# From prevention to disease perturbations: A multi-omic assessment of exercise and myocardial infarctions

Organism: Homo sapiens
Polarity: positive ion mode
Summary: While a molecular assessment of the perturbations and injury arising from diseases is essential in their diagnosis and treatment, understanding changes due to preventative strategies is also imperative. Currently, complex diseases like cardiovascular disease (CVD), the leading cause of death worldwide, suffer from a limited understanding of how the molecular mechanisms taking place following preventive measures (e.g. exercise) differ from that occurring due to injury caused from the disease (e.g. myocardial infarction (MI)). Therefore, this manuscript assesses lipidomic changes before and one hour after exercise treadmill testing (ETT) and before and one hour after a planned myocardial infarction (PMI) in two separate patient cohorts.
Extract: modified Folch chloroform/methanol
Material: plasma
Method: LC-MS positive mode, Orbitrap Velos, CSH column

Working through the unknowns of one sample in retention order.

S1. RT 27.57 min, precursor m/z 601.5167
strong (>30%): 95.0854 [C7H11+] 601.5198 [precursor]
medium (5-30%): 93.0698 [C7H9+] 97.1010 [C7H13+] 107.0855 [C8H11+] 109.1012 [C8H13+] 121.1012 [C9H13+] 123.1170 [C9H15+] 135.1171 [C10H15+] 137.1327 [C10H17+] 149.1327 [C11H17+] 163.1483 [C12H19+] 263.2374 [C18H31O+] 265.2529 [C18H33O+]
C39H69O4+; most likely C39H70O5 as [M+H-H2O]+. No structure assigned.

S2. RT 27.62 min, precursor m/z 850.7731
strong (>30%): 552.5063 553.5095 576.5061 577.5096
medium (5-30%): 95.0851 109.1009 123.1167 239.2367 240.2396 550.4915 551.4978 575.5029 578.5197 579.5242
The ion is C53H102NO6+. The selected precursor is its M+2 isotope peak.

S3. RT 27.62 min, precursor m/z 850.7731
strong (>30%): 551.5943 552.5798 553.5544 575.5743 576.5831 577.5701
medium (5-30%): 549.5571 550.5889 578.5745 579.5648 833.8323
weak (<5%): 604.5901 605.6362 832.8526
Tentative composition C53H102NO6+. The selected precursor is its M+2 isotope peak.

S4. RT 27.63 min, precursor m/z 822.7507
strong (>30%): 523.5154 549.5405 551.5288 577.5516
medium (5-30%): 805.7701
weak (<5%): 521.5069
Tentative composition C51H100NO6+.

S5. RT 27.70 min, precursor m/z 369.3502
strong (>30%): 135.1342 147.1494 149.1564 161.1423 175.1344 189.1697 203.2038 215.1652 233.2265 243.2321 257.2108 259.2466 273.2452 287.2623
The ion is C27H45+. This scan alone may not settle the call. Some main peaks are unassigned, so the spectrum may be mixed.

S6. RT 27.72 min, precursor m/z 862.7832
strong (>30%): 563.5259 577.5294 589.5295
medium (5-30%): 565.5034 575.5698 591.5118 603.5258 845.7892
Tentative composition C54H104NO6+.

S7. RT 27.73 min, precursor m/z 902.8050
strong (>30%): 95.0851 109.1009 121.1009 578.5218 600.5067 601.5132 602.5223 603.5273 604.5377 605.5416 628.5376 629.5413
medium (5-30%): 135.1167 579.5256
The ion is C57H106NO6+. The selected precursor is its M+2 isotope peak.

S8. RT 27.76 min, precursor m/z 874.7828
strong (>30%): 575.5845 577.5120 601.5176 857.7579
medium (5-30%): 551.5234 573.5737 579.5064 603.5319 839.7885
C55H104NO6+; most likely C55H100O6 as [M+NH4]+. No structure assigned.

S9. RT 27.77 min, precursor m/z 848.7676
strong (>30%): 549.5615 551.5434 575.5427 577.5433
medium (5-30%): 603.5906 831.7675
Tentative composition C53H102NO6+. This scan alone may not settle the call.

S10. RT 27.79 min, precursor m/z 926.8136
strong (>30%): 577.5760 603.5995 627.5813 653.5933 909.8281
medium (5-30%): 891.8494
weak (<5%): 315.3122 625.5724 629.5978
The ion is C59H108NO6+. This scan alone may not settle the call.

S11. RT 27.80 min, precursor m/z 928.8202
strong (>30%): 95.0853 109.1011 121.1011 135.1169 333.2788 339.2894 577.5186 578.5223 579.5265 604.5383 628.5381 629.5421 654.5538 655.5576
Tentative composition C59H108NO6+. Class: Glycerolipids. The selected precursor is its M+2 isotope peak.

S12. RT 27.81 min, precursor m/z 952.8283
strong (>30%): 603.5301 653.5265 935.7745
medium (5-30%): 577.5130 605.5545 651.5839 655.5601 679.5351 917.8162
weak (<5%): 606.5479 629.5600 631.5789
Tentative composition C61H110NO6+. Some main peaks are unassigned, so the spectrum may be mixed.

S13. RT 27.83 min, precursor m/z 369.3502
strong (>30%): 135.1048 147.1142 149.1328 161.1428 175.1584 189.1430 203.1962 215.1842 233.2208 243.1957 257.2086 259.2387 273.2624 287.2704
Tentative composition C27H45+. This scan alone may not settle the call. Some main peaks are unassigned, so the spectrum may be mixed.

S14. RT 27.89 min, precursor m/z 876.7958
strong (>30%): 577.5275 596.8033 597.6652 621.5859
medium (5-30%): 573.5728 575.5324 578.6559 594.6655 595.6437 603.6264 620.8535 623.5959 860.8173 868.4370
Tentative composition C55H106NO6+. This scan alone may not settle the call.

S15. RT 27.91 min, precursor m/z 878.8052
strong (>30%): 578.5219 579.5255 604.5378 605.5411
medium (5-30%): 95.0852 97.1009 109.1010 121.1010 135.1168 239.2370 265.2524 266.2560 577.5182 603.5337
The ion is C55H106NO6+. The selected precursor is its M+2 isotope peak.

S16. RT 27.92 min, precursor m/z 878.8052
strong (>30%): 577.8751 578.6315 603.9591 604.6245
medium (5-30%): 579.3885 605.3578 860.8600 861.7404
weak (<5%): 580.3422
Tentative composition C55H106NO6+. The selected precursor is its M+2 isotope peak.

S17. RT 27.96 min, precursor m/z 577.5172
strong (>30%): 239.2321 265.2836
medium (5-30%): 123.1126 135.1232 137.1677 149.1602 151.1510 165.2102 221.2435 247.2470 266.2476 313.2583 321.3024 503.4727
Tentative composition C37H69O4+. This scan alone may not settle the call. Some main peaks are unassigned, so the spectrum may be mixed.

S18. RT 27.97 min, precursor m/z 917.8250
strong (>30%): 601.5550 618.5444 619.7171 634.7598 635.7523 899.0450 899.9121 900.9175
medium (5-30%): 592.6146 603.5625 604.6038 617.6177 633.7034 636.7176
Tentative composition C57H109N2O6+. This ion alone may not settle the call.

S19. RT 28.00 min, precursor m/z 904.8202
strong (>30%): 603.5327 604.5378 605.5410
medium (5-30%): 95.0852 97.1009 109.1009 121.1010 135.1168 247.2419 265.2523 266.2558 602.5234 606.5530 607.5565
Tentative composition C57H108NO6+. The selected precursor is its M+2 isotope peak.

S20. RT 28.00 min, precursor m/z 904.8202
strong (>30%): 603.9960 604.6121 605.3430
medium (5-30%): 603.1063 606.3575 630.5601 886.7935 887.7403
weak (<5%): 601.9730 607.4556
Tentative composition C57H108NO6+. The selected precursor is its M+2 isotope peak.

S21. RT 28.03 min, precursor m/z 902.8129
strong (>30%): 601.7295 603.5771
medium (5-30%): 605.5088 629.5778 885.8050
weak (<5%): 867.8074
Tentative composition C57H108NO6+. This scan alone may not settle the call.

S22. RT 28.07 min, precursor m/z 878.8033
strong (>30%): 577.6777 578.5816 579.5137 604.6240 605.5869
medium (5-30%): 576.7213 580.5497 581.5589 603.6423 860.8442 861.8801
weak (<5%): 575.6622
Tentative composition C55H106NO6+. The selected precursor is its M+2 isotope peak.

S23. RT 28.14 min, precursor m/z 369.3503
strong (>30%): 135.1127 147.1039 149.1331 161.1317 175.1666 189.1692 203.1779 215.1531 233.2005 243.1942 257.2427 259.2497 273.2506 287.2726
Tentative composition C27H45+. This scan alone may not settle the call. Some main peaks are unassigned, so the spectrum may be mixed.

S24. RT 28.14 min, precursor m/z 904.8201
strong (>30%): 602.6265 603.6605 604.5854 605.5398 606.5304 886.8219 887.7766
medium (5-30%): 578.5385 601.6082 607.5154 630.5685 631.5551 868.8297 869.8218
Tentative composition C57H108NO6+. The selected precursor is its M+2 isotope peak.

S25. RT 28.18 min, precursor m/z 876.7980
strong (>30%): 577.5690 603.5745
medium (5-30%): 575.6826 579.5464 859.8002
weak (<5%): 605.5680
The ion is C55H106NO6+. This scan alone may not settle the call.

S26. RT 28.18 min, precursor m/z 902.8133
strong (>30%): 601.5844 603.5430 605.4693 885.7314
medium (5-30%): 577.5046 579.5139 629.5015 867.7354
The ion is C57H108NO6+.

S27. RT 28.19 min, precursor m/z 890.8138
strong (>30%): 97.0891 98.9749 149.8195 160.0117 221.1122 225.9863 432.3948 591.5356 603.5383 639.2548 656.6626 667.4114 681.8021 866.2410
The ion is C56H108NO6+.

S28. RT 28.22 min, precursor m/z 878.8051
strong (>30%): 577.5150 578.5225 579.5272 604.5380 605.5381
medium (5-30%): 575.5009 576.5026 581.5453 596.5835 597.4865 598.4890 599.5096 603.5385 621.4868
Tentative composition C55H106NO6+. The selected precursor is its M+2 isotope peak.

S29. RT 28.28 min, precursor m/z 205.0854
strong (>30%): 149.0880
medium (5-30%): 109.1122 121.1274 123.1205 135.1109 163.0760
The ion is C12H13O3+. This scan alone may not settle the call. Some main peaks are unassigned, so the spectrum may be mixed.
